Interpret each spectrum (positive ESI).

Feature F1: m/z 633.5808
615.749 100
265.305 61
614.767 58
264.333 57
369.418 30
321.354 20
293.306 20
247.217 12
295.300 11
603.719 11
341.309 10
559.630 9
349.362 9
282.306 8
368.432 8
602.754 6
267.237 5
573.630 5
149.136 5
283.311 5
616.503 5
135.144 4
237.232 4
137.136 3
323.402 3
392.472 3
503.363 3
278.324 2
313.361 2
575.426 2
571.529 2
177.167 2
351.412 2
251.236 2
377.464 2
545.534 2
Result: Ion formula probably C41H77O4+. Some main peaks are unassigned, so the spectrum may be mixed. Retention time: 1517 s.

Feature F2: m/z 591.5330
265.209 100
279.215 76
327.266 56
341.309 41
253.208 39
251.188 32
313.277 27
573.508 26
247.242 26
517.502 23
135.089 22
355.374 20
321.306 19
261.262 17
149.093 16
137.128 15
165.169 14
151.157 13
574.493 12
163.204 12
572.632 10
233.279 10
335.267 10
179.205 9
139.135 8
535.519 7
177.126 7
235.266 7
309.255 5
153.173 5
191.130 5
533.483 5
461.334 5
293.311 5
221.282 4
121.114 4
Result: The ion is C38H71O4+. A better scan would help confirm this. Some main peaks are unassigned, so the spectrum may be mixed. Retention time: 1438 s.

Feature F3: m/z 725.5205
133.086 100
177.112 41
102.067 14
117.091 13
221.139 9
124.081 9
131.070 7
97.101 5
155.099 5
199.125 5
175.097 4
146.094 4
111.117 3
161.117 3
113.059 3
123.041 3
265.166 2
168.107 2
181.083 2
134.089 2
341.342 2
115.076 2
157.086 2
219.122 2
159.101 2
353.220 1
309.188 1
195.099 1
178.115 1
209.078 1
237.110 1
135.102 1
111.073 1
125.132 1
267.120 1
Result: Small ions: 133.086 C6H13O3+, 131.070 C6H11O3+, 117.091 C6H13O2+. Possible markers: 133.086 (polyethylene glycol unit). No confident formula. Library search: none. Retention time: 610 s.

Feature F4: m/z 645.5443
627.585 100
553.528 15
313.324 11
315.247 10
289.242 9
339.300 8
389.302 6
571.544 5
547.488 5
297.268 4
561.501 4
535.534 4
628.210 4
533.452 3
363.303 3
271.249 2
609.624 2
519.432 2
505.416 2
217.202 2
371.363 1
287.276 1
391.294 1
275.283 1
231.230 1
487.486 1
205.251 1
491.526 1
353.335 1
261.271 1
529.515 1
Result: Ion formula probably C41H73O5+. A better scan would help confirm this. Some main peaks are unassigned, so the spectrum may be mixed. Retention time: 1395 s.

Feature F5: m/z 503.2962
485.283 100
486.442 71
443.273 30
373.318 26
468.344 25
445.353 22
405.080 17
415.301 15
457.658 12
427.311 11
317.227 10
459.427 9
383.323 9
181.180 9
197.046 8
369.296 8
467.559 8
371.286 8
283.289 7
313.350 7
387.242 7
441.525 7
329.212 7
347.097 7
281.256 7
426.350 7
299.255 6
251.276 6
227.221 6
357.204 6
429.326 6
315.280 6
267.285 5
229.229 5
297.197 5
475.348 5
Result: Ion formula probably C27H44NaO7+. Retention time: 82 s.

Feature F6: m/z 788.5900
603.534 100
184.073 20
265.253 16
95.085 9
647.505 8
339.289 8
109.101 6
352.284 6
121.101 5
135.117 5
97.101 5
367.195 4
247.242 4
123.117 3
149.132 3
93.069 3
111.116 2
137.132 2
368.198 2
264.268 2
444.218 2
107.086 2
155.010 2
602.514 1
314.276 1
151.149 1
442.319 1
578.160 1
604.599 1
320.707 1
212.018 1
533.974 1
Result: Small ions: 135.117 C10H15+, 121.101 C9H13+, 109.101 C8H13+, 95.085 C7H11+. No confident formula. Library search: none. Retention time: 1048 s.

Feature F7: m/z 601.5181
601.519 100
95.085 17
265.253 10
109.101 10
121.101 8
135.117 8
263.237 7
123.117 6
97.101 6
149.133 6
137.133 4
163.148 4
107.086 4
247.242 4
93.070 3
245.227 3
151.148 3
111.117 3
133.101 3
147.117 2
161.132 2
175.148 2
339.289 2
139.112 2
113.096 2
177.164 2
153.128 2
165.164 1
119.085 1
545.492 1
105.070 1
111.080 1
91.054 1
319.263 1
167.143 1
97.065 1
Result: Ion C39H69O4+, likely [M+H-H2O]+ of C39H70O5; structure open. Confidence 0.85. Retention time: 1536 s.
Peak assignments: 601.519 C39H69O4+ precursor; 545.492 C36H65O3+ loss of C3H4O; 339.289 C21H39O3+; 319.263 C21H35O2+; 265.253 C18H33O+; 263.237 C18H31O+; 247.242 C18H31+; 245.227 C18H29+; 177.164 C13H21+; 175.148 C13H19+; 167.143 C11H19O+; 165.164 C12H21+; 163.148 C12H19+; 161.132 C12H17+; 153.128 C10H17O+; 151.148 C11H19+; 149.133 C11H17+; 147.117 C11H15+; 139.112 C9H15O+; 137.133 C10H17+; 135.117 C10H15+; 133.101 C10H13+; 123.117 C9H15+; 121.101 C9H13+; 119.085 C9H11+; 113.096 C7H13O+; 111.117 C8H15+; 111.080 C7H11O+; 109.101 C8H13+; 107.086 C8H11+; 105.070 C8H9+; 97.101 C7H13+; 97.065 C6H9O+; 95.085 C7H11+; 93.070 C7H9+; 91.054 C7H7+

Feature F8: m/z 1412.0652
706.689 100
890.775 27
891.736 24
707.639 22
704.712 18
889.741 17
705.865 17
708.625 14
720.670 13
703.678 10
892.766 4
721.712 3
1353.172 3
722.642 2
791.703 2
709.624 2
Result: The ion is C76H153N2O16P2+. Another ion of the same compound would help confirm this. Some main peaks are unassigned, so the spectrum may be mixed. Retention time: 1109 s.

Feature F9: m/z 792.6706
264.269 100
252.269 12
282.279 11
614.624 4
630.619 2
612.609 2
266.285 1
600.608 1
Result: Probably HexCer 42:2;O2, C48H91NO8, as [M+H-H2O]+. Confidence 0.82. Retention time: 1418 s.
Peak assignments: 614.624 C42H80NO+; 282.279 C18H36NO+; 264.269 C18H34N+; 252.269 C17H34N+

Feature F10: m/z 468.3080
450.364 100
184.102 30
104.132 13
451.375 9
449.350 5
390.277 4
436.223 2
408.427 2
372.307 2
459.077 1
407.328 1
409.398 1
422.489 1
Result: The ion is C22H47NO7P+. A better scan would help confirm this. Some main peaks are unassigned, so the spectrum may be mixed. Retention time: 385 s.

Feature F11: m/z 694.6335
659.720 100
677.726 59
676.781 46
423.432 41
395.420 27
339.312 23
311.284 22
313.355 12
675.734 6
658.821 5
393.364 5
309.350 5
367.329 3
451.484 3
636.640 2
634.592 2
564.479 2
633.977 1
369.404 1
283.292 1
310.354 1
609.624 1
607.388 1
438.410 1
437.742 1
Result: Ion formula probably C43H84NO5+. A better scan would help confirm this. Some main peaks are unassigned, so the spectrum may be mixed. Retention time: 1518 s.

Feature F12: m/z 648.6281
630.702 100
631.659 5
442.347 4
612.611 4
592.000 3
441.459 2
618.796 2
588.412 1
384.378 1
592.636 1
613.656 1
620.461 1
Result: Ion formula probably C42H82NO3+. Another ion of the same compound would help confirm this. Some main peaks are unassigned, so the spectrum may be mixed. Retention time: 1476 s.

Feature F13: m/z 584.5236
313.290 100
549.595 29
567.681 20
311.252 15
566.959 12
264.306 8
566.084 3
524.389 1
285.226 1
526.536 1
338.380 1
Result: Ion formula probably C35H70NO5+. Retention time: 1355 s.
Peak assignments: 313.290 C23H37+

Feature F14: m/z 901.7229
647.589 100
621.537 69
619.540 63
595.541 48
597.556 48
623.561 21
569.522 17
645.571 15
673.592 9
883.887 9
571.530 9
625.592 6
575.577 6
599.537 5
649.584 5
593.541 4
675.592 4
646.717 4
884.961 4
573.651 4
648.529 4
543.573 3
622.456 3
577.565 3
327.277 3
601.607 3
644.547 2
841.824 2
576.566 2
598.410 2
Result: The ion is C57H98NaO6+. Class: Glycerolipids. A better scan would help confirm this. Confidence 0.91. Retention time: 1630 s.
Peak assignments: 673.592 C47H77O2+; 625.592 C43H77O2+; 623.561 C39H75O5+; 619.540 C41H72NaO2+; 599.537 C38H72NaO3+; 597.556 C39H74NaO2+; 595.541 C39H72NaO2+; 575.577 C39H75O2+; 571.530 C35H71O5+

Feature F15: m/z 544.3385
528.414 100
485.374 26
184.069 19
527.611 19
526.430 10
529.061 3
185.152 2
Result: Ion formula probably C28H51NO7P+. Some main peaks are unassigned, so the spectrum may be mixed. Retention time: 402 s.

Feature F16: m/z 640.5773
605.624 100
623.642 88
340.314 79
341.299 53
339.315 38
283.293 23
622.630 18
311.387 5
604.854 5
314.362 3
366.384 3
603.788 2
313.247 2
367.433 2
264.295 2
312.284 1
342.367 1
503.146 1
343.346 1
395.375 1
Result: Ion formula probably C39H76NO5+. What was isolated is the M+2 isotope of that ion. Retention time: 1412 s.

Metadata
Sample origin: Homo sapiens
Instrument: LTQ Orbitrap Velos
Time: 72 h
Material: hepatocarcinoma cell line cells
Treatment: Ebola virus infection
Extract: chloroform/methanol lipid phase (MPLEx)
Method: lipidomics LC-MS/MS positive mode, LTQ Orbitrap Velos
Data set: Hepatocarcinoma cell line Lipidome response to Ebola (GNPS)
